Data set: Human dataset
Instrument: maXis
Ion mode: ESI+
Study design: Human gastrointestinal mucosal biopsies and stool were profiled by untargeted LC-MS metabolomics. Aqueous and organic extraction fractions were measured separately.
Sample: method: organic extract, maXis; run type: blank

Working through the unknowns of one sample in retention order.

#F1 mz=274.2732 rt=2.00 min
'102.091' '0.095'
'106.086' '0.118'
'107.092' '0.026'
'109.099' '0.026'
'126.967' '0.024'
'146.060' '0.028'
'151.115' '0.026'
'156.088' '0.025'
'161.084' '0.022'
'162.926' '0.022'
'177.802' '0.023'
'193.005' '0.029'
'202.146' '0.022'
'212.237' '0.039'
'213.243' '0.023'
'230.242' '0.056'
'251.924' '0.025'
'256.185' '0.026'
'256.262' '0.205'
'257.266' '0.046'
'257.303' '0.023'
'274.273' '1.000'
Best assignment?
The ion is C16H36NO2+.

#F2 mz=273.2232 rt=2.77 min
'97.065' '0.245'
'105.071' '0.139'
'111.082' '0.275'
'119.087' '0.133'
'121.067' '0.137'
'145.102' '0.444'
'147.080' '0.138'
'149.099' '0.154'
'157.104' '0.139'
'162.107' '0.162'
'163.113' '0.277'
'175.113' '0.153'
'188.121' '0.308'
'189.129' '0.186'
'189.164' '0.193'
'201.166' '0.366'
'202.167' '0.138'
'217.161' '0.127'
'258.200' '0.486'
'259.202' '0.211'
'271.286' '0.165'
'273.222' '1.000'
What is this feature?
The ion is C19H29O+. A better scan would help confirm this.

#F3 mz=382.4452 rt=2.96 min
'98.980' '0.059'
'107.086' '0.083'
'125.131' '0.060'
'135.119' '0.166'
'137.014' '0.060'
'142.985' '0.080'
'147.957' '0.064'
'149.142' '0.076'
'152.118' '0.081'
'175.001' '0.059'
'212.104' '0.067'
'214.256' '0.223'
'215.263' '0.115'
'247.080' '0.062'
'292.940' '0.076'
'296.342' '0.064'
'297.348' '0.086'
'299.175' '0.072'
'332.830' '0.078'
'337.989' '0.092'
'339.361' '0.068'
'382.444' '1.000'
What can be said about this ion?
Small ions: 107.086 C8H11+.

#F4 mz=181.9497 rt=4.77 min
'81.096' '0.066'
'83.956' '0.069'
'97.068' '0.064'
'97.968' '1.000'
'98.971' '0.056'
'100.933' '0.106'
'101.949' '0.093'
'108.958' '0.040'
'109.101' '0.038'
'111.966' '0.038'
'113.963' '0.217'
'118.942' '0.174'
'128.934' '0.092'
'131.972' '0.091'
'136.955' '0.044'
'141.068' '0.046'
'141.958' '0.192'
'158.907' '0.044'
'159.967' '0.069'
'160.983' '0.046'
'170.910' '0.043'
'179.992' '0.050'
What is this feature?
Reads as inorganic or metal-containing ion.

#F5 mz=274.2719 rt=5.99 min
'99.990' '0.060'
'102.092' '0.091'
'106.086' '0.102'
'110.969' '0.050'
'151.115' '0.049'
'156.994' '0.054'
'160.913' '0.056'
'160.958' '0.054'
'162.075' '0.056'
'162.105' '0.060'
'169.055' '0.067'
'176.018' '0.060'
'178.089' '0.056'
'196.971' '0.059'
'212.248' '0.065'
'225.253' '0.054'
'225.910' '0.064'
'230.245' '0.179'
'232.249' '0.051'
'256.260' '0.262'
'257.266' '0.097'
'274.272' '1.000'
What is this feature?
Tentative composition C16H36NO2+.

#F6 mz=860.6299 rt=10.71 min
'77.101' '0.060'
'102.848' '0.051'
'109.101' '0.078' "C8H13+"
'123.119' '0.063'
'139.113' '0.059' "C9H15O+"
'149.142' '0.052'
'184.072' '0.141' "C5H15NO4P+"
'204.014' '0.051' "C6H6NO7+"
'265.249' '0.087'
'339.278' '0.111'
'350.253' '0.072' "C17H36NO6+"
'352.285' '0.190' "C21H38NO3+"
'391.326' '0.056'
'397.361' '0.051'
'411.377' '0.108'
'412.377' '0.057' "C25H50NO3+"
'425.418' '0.061'
'675.621' '1.000'
'675.707' '0.084'
'676.625' '0.495'
'677.625' '0.078'
'678.642' '0.104'
Annotation?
Likely the lipid PS 41:1 (C47H90NO10P, [M+H]+).

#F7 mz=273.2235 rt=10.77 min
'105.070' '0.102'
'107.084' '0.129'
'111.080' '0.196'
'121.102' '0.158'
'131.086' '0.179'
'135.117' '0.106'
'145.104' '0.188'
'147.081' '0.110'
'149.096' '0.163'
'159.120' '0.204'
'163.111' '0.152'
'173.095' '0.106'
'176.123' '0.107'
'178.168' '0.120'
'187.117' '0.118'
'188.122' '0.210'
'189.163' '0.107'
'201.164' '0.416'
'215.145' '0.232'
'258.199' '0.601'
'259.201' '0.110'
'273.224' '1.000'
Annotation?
Small ions: 135.117 C10H15+, 131.086 C10H11+, 105.070 C8H9+.

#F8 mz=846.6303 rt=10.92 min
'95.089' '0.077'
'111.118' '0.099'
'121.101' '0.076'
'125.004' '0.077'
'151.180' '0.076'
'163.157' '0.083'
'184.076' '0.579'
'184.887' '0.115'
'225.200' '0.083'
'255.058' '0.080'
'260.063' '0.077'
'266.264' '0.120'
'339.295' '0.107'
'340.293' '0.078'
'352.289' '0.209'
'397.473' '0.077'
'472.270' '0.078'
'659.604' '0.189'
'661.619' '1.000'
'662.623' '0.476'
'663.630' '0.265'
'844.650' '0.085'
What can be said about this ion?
Small ions: 121.101 C9H13+, 111.118 C8H15+.

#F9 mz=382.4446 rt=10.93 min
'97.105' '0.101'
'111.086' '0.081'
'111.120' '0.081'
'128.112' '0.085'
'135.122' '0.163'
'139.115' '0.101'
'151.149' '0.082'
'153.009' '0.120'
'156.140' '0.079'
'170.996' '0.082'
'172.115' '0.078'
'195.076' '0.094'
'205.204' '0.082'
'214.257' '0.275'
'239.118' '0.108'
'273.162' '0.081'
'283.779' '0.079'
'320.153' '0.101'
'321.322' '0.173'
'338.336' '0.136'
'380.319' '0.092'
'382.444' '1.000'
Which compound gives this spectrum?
Small ions: 151.149 C11H19+.

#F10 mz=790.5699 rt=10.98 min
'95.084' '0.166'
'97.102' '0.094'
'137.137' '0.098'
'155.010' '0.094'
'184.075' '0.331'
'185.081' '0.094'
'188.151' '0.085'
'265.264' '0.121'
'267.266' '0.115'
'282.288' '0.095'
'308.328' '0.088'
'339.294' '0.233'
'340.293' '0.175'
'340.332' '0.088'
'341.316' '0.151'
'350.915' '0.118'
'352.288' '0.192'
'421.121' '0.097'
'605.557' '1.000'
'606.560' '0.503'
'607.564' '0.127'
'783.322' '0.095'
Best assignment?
Tentative composition C46H81NO7P+. The call may need more than this one scan.

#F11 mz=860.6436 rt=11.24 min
'111.080' '0.069' "C7H11O+"
'121.044' '0.083'
'121.100' '0.108' "C9H13+"
'155.014' '0.070'
'163.116' '0.073'
'184.073' '0.151' "C5H15NO4P+"
'190.904' '0.073'
'265.251' '0.086' "C18H33O+"
'279.884' '0.079'
'319.337' '0.071' "C23H43+"
'337.358' '0.069'
'339.287' '0.134' "C21H39O3+"
'340.837' '0.068'
'352.288' '0.162'
'633.562' '0.069'
'673.615' '0.086' "C44H81O4+"
'675.635' '1.000' "C41H88O4P+"
'675.712' '0.076'
'676.632' '0.381' "C40H87NO4P+"
'677.631' '0.169'
'680.118' '0.068'
'797.603' '0.074' "C46H86O8P+ (loss of CH5NO2)"
Which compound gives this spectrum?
Likely the lipid PS 41:1 (C47H90NO10P, [M+H]+). A better scan would help confirm this.

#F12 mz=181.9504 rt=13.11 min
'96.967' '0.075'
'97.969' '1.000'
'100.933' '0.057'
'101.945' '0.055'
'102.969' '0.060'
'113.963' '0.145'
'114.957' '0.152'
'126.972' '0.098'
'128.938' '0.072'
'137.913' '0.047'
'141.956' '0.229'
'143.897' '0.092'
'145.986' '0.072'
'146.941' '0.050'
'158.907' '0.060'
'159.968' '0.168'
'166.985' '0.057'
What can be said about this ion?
Reads as inorganic or metal-containing ion.

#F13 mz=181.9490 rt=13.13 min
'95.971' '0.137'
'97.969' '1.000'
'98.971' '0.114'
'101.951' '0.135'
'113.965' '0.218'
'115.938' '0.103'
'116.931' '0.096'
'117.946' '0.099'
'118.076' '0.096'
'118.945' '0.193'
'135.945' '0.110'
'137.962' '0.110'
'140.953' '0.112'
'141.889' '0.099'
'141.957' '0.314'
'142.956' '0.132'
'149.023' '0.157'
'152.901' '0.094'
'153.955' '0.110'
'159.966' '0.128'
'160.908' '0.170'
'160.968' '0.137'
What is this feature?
Reads as inorganic or metal-containing ion. A better scan would help confirm this.

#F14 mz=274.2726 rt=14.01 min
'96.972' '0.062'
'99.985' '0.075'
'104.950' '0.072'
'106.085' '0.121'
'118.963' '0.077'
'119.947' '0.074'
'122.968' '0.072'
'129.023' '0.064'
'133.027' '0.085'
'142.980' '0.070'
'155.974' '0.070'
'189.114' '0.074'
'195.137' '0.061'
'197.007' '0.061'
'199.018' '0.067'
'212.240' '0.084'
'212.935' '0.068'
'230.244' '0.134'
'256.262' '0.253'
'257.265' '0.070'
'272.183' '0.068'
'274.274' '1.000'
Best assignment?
Tentative composition C16H36NO2+.

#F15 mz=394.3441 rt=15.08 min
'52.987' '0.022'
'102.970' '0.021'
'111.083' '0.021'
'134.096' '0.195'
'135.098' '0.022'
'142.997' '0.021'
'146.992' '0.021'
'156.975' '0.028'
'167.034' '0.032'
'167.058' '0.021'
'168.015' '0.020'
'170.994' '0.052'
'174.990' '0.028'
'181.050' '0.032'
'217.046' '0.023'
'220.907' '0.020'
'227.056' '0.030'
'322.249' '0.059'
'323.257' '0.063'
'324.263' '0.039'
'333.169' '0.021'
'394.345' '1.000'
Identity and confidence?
Tentative composition C28H44N+. A better scan would help confirm this.

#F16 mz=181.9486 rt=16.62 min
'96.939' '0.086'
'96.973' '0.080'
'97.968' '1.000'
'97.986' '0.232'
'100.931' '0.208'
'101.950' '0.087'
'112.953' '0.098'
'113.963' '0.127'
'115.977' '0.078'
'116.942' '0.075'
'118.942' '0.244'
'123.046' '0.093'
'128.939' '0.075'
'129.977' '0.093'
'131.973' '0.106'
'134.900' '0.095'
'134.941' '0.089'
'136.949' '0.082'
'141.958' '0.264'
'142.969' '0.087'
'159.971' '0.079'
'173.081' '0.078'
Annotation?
Reads as inorganic or metal-containing ion. A better scan would help confirm this.

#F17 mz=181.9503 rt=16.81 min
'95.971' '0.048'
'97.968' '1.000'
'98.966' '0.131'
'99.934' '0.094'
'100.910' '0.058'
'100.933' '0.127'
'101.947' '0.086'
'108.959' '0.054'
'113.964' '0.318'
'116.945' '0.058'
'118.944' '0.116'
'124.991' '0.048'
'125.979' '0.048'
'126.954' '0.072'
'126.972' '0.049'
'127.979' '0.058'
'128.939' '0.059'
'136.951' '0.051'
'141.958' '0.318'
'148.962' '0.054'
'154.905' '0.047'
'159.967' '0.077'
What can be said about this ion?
Reads as inorganic or metal-containing ion.

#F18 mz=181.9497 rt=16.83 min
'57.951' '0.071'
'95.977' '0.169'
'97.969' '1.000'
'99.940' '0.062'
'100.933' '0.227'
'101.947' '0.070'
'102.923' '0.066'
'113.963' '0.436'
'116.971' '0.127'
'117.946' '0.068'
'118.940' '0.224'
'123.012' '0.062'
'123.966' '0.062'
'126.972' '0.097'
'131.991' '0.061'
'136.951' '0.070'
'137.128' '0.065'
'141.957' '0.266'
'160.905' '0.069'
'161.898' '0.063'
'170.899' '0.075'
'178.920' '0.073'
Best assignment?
Reads as inorganic or metal-containing ion.

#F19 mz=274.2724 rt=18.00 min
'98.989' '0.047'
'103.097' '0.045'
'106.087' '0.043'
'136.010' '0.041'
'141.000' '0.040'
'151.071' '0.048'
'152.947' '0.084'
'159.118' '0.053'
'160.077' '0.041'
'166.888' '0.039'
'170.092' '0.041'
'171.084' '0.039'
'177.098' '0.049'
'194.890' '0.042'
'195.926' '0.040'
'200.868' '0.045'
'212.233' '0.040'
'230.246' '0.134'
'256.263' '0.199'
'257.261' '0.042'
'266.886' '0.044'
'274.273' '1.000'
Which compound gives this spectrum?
Tentative composition C16H36NO2+.

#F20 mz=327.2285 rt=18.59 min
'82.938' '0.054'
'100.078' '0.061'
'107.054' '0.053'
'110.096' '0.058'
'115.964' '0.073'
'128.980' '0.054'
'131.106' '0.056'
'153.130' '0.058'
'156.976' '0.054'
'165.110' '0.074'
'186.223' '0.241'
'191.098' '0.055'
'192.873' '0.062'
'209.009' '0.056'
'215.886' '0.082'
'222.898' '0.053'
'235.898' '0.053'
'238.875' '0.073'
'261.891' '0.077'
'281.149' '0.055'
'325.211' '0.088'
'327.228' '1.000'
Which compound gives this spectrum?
Small ions: 110.096 C7H12N+.

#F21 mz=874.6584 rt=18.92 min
'95.101' '0.082'
'97.104' '0.085'
'110.103' '0.075'
'135.116' '0.081' "C10H15+"
'149.122' '0.081'
'162.077' '0.087' "C6H12NO4+"
'183.207' '0.073'
'184.075' '0.239' "C12H10NO+"
'189.168' '0.104'
'205.124' '0.076'
'225.255' '0.071' "C16H33+"
'284.817' '0.077'
'321.269' '0.071'
'352.293' '0.119'
'574.435' '0.083'
'689.647' '1.000' "C45H85O4+"
'689.800' '0.136'
'690.648' '0.636' "C41H89NO4P+"
'690.766' '0.099'
'691.662' '0.170' "C45H87O4+"
'692.651' '0.111'
'831.142' '0.078'
Which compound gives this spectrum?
Tentative composition C48H93NO10P+. A better scan would help confirm this.

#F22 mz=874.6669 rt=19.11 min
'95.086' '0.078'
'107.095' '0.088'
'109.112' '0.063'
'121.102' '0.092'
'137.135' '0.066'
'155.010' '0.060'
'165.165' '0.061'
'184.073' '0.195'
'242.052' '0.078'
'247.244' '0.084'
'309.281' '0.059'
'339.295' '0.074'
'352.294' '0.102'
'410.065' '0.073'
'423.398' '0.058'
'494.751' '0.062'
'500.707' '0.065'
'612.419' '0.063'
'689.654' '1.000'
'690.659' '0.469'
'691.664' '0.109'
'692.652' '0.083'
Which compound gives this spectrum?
Small ions: 121.102 C9H13+, 95.086 C7H11+.

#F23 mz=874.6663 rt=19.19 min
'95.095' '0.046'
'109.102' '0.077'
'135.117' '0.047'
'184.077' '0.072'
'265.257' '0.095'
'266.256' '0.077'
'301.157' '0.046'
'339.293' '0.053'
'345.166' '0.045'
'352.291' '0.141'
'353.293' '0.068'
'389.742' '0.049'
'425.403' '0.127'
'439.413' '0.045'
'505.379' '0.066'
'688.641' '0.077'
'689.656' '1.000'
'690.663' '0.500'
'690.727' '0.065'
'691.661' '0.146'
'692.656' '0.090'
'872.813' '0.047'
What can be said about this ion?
Tentative composition C52H93NO7P+.

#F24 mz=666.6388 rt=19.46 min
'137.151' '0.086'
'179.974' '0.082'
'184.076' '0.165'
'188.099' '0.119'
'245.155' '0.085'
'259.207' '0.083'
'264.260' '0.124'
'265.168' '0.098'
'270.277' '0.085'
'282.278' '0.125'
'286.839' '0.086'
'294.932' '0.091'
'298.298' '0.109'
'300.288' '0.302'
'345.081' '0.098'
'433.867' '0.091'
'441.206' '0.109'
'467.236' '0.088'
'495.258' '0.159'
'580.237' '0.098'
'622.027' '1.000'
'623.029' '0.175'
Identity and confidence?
Tentative composition C42H84NO4+. Some main peaks are unassigned, so the spectrum may be mixed.
